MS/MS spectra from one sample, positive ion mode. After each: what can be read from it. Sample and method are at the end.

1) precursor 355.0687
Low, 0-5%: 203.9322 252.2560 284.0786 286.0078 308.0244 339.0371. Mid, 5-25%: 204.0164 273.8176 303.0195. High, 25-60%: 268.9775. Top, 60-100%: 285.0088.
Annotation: Reads as siloxane background ion. RT = 36.1 min

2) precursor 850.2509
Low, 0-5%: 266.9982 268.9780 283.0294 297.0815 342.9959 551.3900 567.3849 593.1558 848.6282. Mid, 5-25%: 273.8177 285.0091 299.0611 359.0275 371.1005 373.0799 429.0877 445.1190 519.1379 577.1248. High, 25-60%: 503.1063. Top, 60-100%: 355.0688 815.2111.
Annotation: Reads as siloxane background ion. RT = 36.1 min

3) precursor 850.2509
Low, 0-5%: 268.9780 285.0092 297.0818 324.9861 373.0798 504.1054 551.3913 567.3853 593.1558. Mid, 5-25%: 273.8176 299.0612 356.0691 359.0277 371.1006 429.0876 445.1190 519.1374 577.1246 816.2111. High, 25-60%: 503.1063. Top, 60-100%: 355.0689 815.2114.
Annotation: Reads as siloxane background ion. RT = 36.1 min

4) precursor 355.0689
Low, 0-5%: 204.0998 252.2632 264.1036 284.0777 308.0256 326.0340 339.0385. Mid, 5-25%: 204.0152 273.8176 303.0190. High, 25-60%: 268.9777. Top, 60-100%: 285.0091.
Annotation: Reads as siloxane background ion. RT = 36.2 min

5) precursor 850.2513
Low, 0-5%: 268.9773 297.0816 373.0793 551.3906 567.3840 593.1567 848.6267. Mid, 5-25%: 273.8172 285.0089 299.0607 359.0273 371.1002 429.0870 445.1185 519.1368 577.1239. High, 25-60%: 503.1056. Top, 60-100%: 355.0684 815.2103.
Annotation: Reads as siloxane background ion. RT = 36.2 min

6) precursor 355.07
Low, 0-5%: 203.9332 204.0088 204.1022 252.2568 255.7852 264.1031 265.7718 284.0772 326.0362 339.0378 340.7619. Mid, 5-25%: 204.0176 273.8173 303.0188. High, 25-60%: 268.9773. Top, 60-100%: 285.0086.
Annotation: Reads as siloxane background ion. RT = 36.2 min

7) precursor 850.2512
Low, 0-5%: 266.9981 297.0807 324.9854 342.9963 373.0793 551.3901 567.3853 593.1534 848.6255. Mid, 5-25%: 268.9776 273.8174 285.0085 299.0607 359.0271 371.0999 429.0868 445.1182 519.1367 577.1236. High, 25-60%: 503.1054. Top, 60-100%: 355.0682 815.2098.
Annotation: Reads as siloxane background ion. RT = 36.3 min

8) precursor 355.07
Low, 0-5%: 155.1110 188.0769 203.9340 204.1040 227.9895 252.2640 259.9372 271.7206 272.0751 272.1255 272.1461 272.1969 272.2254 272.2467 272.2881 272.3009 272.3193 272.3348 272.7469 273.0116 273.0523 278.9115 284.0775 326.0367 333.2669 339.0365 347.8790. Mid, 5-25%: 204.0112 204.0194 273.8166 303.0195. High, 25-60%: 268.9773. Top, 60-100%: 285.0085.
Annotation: Reads as siloxane background ion. RT = 36.3 min

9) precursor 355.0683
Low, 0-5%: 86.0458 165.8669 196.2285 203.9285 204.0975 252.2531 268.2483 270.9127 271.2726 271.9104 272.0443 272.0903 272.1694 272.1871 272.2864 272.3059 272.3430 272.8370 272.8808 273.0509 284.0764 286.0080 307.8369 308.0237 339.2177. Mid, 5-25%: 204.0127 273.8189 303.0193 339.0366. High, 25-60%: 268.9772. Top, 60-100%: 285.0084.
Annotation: Reads as siloxane background ion. RT = 36.4 min

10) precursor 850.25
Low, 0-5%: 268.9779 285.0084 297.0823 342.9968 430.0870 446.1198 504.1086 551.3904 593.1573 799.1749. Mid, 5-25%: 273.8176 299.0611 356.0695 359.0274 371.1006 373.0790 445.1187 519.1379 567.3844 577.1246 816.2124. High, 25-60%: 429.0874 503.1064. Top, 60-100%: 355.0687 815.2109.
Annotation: Reads as siloxane background ion. RT = 36.4 min

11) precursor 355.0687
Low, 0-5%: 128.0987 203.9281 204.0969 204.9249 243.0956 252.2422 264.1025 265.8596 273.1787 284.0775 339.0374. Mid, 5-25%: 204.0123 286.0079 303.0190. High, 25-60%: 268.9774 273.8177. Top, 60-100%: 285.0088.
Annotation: Reads as siloxane background ion. RT = 36.4 min

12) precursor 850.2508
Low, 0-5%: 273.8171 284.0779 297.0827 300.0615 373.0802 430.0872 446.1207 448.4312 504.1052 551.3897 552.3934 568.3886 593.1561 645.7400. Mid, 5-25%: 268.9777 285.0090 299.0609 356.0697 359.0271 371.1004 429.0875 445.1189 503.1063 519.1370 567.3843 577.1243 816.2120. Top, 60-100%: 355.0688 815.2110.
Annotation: Reads as siloxane background ion. RT = 36.5 min

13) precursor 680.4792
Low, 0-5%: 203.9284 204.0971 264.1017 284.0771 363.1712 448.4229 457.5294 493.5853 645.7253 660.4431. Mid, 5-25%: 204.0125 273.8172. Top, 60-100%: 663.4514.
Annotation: No formula scored well. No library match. RT = 36.9 min

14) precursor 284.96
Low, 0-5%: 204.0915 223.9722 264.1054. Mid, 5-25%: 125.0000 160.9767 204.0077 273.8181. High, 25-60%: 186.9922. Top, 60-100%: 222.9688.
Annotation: No formula scored well. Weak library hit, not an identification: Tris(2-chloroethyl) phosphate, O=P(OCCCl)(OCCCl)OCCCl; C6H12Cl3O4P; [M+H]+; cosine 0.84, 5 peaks. RT = 38.1 min

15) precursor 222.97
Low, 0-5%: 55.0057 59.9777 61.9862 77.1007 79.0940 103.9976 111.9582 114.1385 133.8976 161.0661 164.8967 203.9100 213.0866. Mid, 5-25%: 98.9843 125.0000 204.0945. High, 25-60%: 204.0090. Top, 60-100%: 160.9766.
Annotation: Likely calcium adduct ion: CaC8H6NO2Cl+. RT = 38.1 min

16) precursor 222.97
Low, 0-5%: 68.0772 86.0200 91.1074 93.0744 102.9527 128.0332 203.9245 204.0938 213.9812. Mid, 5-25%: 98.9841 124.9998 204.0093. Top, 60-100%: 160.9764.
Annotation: Likely calcium adduct ion: CaC8H6NO2Cl+. RT = 38.2 min

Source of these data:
Species named by the depositors: Bacteria
Mass spectrometer: LTQ Orbitrap
Method: LTQ Orbitrap positive mode
Material: fermentation extract (cells and resin, ethyl acetate)
Strain: isolate KP134
Medium: ISP-2 broth with sea salt
Dataset: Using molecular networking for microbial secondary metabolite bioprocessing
